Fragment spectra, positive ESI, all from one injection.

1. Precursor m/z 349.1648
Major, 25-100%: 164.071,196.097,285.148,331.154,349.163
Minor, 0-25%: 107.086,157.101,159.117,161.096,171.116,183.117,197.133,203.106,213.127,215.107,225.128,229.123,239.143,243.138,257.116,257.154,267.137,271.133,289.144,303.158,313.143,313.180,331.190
Small ions: 171.116 C13H15+, 159.117 C12H15+, 157.101 C12H13+, 107.086 C8H11+. No formula scored well. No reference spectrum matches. Elutes at 6.1 min.

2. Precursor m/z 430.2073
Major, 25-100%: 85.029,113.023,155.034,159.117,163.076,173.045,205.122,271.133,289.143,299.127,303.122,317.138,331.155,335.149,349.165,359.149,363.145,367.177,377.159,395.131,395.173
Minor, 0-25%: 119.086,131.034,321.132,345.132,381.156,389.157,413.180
Small ions: 159.117 C12H15+, 155.034 C7H7O4+, 131.034 C5H7O4+, 119.086 C9H11+, 113.023 C5H5O3+, 85.029 C4H5O2+. No formula scored well. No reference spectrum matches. Elutes at 6.0 min.

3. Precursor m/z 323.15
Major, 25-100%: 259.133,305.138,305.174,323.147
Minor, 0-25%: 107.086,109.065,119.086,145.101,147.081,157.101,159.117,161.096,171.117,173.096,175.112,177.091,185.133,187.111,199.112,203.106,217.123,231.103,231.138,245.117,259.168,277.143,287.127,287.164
Small ions: 171.117 C13H15+, 159.117 C12H15+, 157.101 C12H13+, 145.101 C11H13+, 119.086 C9H11+, 109.065 C7H9O+, 107.086 C8H11+. No formula scored well. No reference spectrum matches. Elutes at 5.9 min.

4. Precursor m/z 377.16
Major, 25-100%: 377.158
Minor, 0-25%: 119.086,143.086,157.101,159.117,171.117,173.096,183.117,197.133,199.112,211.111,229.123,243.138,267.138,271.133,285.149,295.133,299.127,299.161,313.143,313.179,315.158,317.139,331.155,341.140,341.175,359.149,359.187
Small ions: 171.117 C13H15+, 159.117 C12H15+, 157.101 C12H13+, 143.086 C11H11+, 119.086 C9H11+. No formula scored well. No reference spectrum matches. Elutes at 6.0 min.

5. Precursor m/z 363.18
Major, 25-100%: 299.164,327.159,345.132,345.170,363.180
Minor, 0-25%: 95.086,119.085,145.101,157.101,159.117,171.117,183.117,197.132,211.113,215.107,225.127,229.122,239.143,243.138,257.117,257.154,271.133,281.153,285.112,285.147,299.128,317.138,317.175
Small ions: 171.117 C13H15+, 159.117 C12H15+, 157.101 C12H13+, 145.101 C11H13+, 119.085 C9H11+, 95.086 C7H11+. No formula scored well. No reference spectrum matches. Elutes at 5.9 min.

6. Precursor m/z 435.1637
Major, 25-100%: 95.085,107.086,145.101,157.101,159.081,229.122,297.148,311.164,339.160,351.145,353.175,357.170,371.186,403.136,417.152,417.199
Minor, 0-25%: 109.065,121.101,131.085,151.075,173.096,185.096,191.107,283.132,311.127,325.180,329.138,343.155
Small ions: 157.101 C12H13+, 145.101 C11H13+, 131.085 C10H11+, 121.101 C9H13+, 109.065 C7H9O+, 107.086 C8H11+, 95.085 C7H11+. No formula scored well. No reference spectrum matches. Elutes at 6.2 min.

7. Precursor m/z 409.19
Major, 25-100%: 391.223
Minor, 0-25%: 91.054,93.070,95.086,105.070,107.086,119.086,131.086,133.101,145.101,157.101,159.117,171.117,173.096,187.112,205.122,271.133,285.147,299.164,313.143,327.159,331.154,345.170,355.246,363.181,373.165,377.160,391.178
Likely calcium adduct ion: CaC17H36NO5Cl+. This scan alone may not settle the call. Elutes at 6.1 min.

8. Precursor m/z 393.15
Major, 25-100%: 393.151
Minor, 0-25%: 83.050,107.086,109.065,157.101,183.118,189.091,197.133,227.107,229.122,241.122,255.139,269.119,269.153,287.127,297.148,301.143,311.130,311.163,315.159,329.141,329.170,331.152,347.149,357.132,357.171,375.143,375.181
Likely calcium adduct ion: CaC15H31NO6S+. Elutes at 6.1 min.

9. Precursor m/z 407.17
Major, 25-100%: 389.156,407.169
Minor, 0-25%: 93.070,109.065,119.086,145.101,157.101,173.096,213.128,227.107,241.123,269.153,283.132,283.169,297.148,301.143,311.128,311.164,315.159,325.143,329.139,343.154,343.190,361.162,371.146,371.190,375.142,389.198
Small ions: 157.101 C12H13+, 145.101 C11H13+, 119.086 C9H11+, 109.065 C7H9O+, 93.070 C7H9+. No formula scored well. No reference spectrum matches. Elutes at 5.9 min.

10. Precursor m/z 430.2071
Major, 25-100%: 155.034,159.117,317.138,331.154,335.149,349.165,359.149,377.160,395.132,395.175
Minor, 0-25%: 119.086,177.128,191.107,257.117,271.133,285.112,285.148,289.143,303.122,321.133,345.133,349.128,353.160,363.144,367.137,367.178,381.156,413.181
Small ions: 159.117 C12H15+, 155.034 C7H7O4+, 119.086 C9H11+. No formula scored well. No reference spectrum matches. Elutes at 5.8 min.

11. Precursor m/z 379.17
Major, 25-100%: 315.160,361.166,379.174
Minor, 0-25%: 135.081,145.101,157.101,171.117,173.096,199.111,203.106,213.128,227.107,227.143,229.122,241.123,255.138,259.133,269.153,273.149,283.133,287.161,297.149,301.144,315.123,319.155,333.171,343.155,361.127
Likely calcium adduct ion: CaC15H33NO5S+. Elutes at 6.0 min.

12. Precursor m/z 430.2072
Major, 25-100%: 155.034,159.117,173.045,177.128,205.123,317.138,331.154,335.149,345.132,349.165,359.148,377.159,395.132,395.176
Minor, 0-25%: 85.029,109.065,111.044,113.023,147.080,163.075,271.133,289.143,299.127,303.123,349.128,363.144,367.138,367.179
Small ions: 159.117 C12H15+, 155.034 C7H7O4+, 113.023 C5H5O3+, 111.044 C6H7O2+, 109.065 C7H9O+, 85.029 C4H5O2+. No formula scored well. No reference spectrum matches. Elutes at 5.9 min.

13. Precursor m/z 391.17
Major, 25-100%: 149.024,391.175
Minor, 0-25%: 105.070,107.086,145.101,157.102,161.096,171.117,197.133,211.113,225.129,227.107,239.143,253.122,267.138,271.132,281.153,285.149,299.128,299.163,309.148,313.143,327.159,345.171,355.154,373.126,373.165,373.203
Likely calcium adduct ion: CaC16H33NO5S+. Elutes at 5.9 min.

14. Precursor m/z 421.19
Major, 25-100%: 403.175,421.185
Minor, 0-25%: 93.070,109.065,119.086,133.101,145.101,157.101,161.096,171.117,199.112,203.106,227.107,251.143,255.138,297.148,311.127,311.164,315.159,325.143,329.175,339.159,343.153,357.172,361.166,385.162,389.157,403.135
Likely calcium adduct ion: CaC18H36NO5Cl+. Elutes at 6.1 min.

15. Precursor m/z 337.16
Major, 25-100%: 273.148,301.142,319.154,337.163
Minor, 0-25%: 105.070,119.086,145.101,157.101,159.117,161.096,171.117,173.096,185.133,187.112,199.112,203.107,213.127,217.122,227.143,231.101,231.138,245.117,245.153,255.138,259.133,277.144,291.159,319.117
Likely calcium adduct ion: CaC13H31NO4S+. Elutes at 6.0 min.

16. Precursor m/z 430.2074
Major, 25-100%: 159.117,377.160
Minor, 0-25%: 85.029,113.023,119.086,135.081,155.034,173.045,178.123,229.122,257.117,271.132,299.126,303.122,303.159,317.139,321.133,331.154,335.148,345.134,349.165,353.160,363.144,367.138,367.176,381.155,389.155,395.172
Small ions: 159.117 C12H15+, 119.086 C9H11+, 85.029 C4H5O2+. No formula scored well. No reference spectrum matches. Elutes at 6.2 min.

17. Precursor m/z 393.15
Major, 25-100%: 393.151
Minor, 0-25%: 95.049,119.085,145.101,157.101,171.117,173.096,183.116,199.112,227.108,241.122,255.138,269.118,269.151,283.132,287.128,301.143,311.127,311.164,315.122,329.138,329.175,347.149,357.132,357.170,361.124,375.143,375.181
Likely calcium adduct ion: CaC15H31NO6S+. Elutes at 5.9 min.

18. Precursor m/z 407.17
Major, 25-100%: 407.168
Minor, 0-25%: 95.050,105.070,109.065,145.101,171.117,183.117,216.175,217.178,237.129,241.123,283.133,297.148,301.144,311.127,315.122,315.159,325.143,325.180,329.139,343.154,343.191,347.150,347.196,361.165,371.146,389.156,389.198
Small ions: 171.117 C13H15+, 145.101 C11H13+, 109.065 C7H9O+, 105.070 C8H9+, 95.050 C6H7O+. No formula scored well. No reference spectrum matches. Elutes at 5.8 min.

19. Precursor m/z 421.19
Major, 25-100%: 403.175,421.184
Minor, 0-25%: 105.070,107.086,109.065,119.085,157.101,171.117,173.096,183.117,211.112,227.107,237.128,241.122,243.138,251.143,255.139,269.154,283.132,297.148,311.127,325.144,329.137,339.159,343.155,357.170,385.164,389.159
Small ions: 171.117 C13H15+, 157.101 C12H13+, 119.085 C9H11+, 109.065 C7H9O+, 107.086 C8H11+, 105.070 C8H9+. No formula scored well. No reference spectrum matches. Elutes at 5.9 min.

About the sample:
Source given for the study: environmental samples
Acquired on: Q Exactive
Setting: coral reef
Material: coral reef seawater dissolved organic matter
Extract: PPL solid phase extraction
Project: Coral Reef DOM - HRAMP
Accession: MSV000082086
